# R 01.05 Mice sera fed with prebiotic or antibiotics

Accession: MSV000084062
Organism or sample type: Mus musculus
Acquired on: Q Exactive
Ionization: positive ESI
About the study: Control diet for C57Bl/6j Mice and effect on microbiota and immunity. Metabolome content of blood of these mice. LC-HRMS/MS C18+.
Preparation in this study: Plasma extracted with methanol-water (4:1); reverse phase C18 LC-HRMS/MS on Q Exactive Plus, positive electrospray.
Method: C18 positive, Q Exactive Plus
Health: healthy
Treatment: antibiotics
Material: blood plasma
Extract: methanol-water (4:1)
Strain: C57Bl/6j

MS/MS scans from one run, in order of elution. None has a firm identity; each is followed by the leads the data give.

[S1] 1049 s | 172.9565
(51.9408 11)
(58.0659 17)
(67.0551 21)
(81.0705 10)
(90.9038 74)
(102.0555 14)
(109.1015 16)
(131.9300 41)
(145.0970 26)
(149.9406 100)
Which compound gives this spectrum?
Reads as inorganic or metal-containing ion. Confidence 0.80.

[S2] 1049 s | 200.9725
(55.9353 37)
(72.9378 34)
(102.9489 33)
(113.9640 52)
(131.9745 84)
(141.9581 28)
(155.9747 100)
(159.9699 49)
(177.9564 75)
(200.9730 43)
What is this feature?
Reads as inorganic or metal-containing ion. Confidence 0.80.

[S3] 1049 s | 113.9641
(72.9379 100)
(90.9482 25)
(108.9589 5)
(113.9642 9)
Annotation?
Reads as iron adduct ion (FeC2H4NO+). This scan alone may not settle the call. Confidence 0.94.
